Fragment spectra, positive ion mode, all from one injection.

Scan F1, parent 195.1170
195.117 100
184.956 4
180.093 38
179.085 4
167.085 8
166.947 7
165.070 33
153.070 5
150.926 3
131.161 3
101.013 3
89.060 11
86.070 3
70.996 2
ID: Ion formula C15H15+; adduct and structure open. This scan alone may not settle the call. (p = 0.97). Retention 124 s.
Peaks:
m/z 153.070 C12H9+
m/z 165.070 C13H9+
m/z 167.085 C13H11+
m/z 180.093 C14H12+•
m/z 195.117 C15H15+ (precursor)

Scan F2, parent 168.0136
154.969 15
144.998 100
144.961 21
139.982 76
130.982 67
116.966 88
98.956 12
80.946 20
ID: Reads as inorganic or metal-containing ion. (p = 0.80). Retention 177 s.

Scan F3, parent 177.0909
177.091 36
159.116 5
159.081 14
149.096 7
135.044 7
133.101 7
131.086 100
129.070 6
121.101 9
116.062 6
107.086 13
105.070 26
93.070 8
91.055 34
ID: C11H13O2+; most likely C11H12O2 as [M+H]+. No structure assigned. (p = 0.75). Retention 588 s.
Peaks:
m/z 91.055 C7H7+
m/z 93.070 C7H9+
m/z 105.070 C8H9+
m/z 107.086 C8H11+
m/z 121.101 C9H13+
m/z 129.070 C10H9+
m/z 131.086 C10H11+
m/z 133.101 C10H13+
m/z 135.044 C8H7O2+
m/z 149.096 C10H13O+
m/z 159.081 C11H11O+
m/z 177.091 C11H13O2+ (precursor)

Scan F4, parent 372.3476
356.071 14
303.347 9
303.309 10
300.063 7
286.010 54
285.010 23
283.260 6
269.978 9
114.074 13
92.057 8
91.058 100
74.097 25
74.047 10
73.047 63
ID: Tentative composition C22H46NO3+. Much of the strong signal is not assigned to this ion. Retention 610 s.

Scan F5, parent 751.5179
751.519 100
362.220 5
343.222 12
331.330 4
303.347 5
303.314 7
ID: Tentative composition C37H76NaO13+. This ion alone may not settle the call. Retention 635 s.

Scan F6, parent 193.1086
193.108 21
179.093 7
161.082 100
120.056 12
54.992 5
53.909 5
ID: C9H13N4O+; most likely C9H12N4O as [M+H]+. No structure assigned. (p = 0.90). Retention 675 s.
Peaks:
m/z 120.056 C6H6N3+
m/z 161.082 C8H9N4+
m/z 179.093 C8H11N4O+
m/z 193.108 C9H13N4O+ (precursor)

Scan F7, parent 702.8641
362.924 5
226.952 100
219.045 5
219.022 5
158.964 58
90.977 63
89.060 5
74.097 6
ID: Fragments with one fitting formula: 89.060 C4H9O2+, 74.097 C4H12N+. Formula: undetermined. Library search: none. Retention 691 s.

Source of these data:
Mass spectrometer: Q Exactive HF
Preparation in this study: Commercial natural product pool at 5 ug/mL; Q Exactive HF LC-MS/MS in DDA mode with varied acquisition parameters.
Method: DDA, Top 15
Material: commercial natural products pool
Dose: 5 ug/mL
Project: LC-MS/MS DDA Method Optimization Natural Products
Keywords: Natural compounds, Parameters, DDA
